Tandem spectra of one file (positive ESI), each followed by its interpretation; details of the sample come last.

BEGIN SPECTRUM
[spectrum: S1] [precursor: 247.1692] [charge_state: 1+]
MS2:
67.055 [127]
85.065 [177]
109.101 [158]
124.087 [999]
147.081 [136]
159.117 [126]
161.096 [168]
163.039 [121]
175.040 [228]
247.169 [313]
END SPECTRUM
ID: Tentative composition C16H23O2+. It comes off at 330 s.

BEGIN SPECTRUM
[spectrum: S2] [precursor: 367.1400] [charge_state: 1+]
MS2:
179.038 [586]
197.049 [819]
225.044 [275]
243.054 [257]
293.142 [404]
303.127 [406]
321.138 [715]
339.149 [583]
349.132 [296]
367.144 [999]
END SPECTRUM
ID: Reads as calcium adduct ion (CaC17H27O6+). It comes off at 330 s.

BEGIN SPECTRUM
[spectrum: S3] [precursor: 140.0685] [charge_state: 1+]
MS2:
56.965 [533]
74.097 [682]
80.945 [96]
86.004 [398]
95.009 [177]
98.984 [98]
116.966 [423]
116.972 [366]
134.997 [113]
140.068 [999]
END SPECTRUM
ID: Tentative composition C5H11NNaO2+. The call may need more than this one scan. Much of the strong signal is not assigned to this ion. It comes off at 327 s.

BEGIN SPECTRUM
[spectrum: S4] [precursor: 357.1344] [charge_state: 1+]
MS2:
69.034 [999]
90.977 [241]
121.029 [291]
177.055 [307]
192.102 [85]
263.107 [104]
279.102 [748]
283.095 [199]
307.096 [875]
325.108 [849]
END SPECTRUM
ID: Tentative composition C20H21O6+. It comes off at 327 s.

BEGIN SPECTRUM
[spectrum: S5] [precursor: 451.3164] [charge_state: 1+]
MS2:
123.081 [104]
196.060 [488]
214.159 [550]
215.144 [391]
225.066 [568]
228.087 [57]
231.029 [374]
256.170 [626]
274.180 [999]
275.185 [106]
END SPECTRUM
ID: Fragments with one fitting formula: 123.081 C8H11O+. It comes off at 327 s.

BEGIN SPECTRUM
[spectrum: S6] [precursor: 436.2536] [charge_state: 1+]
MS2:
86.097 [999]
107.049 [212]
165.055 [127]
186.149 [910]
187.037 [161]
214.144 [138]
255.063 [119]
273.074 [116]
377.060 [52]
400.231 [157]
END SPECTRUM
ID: Mass differences fit 2 H2O to 400.231. Fragments with one fitting formula: 107.049 C7H7O+, 86.097 C5H12N+. Possible markers: 86.097 (leucine or isoleucine immonium). It comes off at 327 s.

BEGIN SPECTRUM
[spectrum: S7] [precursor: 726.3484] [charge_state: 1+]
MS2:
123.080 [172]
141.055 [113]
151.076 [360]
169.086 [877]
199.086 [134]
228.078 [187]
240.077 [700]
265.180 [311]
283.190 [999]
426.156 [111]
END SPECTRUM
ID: Fragments with one fitting formula: 141.055 C7H9O3+, 123.080 C8H11O+. It comes off at 332 s.

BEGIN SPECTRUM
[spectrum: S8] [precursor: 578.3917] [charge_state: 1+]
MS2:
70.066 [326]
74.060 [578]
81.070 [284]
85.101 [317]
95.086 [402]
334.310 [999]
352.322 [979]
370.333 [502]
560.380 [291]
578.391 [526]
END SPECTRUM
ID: Formula candidates: C29H56NO10+ 0.67. If right, neutral C29H55NO10, [M+H]+. Mass differences fit H2O to 560.380. Fragments with one fitting formula: 95.086 C7H11+, 85.101 C6H13+, 81.070 C6H9+, 74.060 C3H8NO+, 70.066 C4H8N+. Possible markers: 70.066 (proline immonium). It comes off at 317 s.

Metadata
Acquired on: Q-Exactive plus
Run details: run type: standard; material: NIH standard mixture; method: MS1 resolution 17K, TOP4; dose: concentration level 1
Data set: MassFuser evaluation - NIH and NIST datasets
